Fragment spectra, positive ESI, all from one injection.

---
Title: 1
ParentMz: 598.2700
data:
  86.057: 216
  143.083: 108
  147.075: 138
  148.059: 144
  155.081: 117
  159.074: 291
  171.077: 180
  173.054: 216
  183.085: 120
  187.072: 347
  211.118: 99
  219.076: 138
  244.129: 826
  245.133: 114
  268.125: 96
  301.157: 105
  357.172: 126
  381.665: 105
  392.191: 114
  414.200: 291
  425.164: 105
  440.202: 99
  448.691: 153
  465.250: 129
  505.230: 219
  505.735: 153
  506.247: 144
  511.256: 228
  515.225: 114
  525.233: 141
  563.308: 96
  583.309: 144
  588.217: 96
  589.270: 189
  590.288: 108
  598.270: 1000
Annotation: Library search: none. No formula scored well. By mass alone: 173.054 C6H9N2O4+, 147.075 C5H11N2O3+. Observed at 0.8 min.

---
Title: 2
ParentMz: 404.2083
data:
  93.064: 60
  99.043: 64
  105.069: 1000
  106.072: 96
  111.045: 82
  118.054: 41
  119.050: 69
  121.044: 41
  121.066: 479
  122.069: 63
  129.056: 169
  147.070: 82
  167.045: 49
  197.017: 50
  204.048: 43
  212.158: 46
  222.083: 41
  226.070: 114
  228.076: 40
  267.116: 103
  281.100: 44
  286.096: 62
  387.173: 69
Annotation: Best ion formula, uncertain: C23H26N5O2+. This scan alone may not settle the call. Observed at 3.6 min.
Structure candidates for C23H27N5O3 [M+H-H2O]+, most likely first: Prazobind, COc1cc2nc(N3CCN(C(=O)C4=CC5C=CC4CC5)CC3)nc(N)c2cc1OC, p=0.30; other, p=0.70
Peak formulas, by exact mass: 286.096 C18H12N3O+; 281.100 C15H13N4O2+; 228.076 C12H10N3O2+; 226.070 C11H8N5O+; 129.056 C9H7N+•; 105.069 C8H9+; 99.043 C5H7O2+

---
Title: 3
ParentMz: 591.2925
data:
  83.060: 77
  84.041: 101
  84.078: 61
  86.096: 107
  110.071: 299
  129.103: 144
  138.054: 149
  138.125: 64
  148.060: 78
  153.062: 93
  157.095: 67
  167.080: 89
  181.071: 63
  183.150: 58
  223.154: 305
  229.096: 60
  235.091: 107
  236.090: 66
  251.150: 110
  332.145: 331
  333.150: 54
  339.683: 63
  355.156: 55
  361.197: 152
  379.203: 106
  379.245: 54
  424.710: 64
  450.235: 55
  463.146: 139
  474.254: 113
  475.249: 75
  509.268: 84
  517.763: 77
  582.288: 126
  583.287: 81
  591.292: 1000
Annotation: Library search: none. No formula scored well. By mass alone: 86.096 C5H12N+, 83.060 C4H7N2+. Often a marker: 86.096 (leucine or isoleucine immonium); isomers are possible. Observed at 1.5 min.

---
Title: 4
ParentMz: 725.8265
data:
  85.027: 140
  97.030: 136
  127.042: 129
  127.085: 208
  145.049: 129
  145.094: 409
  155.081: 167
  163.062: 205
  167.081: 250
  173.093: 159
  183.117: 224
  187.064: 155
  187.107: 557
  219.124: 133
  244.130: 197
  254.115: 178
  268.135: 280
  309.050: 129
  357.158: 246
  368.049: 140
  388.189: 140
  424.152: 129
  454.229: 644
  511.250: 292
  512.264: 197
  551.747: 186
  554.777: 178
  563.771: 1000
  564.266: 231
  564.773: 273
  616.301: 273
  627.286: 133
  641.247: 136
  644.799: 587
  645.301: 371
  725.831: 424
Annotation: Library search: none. No formula scored well. Neutral losses: C6H10O5 to 563.771. Observed at 1.6 min.

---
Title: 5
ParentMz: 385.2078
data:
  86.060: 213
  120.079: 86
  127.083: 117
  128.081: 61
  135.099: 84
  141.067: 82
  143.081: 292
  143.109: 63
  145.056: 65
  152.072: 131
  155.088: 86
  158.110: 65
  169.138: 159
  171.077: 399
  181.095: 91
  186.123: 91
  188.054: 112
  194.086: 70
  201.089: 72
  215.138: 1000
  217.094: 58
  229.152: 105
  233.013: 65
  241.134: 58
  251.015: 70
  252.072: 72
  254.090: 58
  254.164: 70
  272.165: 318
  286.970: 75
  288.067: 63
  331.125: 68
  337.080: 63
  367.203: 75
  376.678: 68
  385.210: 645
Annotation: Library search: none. No formula scored well. By mass alone: 143.081 C6H11N2O2+, 86.060 C4H8NO+. Observed at 0.8 min.

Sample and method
Study organism: Homo sapiens
Mass spectrometer: maXis
Preparation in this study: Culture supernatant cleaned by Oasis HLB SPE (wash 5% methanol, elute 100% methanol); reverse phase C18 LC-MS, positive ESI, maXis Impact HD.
Sample metadata: setting: aerobic; strain: Capnocytophaga ochracea F0287; material: culture supernatant; extract: SPE, 100% methanol elution; method: C18 reverse phase, positive ESI, maXis Impact HD; medium: brain heart infusion broth
Title: HMP cultures full set
